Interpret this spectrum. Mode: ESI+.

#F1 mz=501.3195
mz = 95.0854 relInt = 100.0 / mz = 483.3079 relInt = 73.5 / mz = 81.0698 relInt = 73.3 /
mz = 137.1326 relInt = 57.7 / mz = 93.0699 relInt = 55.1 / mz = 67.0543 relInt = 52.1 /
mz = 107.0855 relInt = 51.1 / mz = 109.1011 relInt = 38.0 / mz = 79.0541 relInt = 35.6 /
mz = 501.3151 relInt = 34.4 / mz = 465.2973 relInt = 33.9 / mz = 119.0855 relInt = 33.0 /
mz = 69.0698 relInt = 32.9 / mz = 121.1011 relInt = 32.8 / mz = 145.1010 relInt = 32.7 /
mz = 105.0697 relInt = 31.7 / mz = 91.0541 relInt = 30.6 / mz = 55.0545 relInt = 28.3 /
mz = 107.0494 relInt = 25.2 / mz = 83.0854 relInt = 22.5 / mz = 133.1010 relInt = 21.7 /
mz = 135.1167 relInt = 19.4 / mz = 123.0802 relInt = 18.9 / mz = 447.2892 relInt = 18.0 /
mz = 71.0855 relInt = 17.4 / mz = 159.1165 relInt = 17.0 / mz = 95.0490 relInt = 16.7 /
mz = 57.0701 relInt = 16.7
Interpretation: Composition C30H45O6+; not identified further. A better scan would help confirm this. Estimated probability 0.97. Elutes at 6.4 min.
Possible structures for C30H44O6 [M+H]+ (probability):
- C=C(C)C12CC(C)C34OC5(CCCCCCCC(C)C6C(C)C(=O)C(O)(CC7(C)OC7C3C1O5)C64)O2 (in silico) 0.06
- C=C(C)C12CC(C)C34OC(CCCCCCCCC)(OC1C3C=C(CO)CC1(O)C(=O)C(C)=CC14)O2 0.05
- something else 0.89
Assigned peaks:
- m/z 501.3151 C30H45O6+ precursor
- m/z 447.2892 C30H39O3+ (loss of 3 H2O)
- m/z 159.1165 C12H15+
- m/z 145.1010 C11H13+
- m/z 137.1326 C10H17+
- m/z 135.1167 C10H15+
- m/z 133.1010 C10H13+
- m/z 123.0802 C8H11O+
- m/z 121.1011 C9H13+
- m/z 119.0855 C9H11+
- m/z 109.1011 C8H13+
- m/z 107.0855 C8H11+
- m/z 107.0494 C7H7O+
- m/z 105.0697 C8H9+
- m/z 95.0854 C7H11+
- m/z 95.0490 C6H7O+
- m/z 93.0699 C7H9+
- m/z 91.0541 C7H7+
- m/z 83.0854 C6H11+
- m/z 81.0698 C6H9+
- m/z 79.0541 C6H7+
- m/z 71.0855 C5H11+
- m/z 69.0698 C5H9+
- m/z 67.0543 C5H7+
- m/z 57.0701 C4H9+
- m/z 55.0545 C4H7+

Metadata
Sample origin: Mus musculus
MS platform: Q Exactive
Study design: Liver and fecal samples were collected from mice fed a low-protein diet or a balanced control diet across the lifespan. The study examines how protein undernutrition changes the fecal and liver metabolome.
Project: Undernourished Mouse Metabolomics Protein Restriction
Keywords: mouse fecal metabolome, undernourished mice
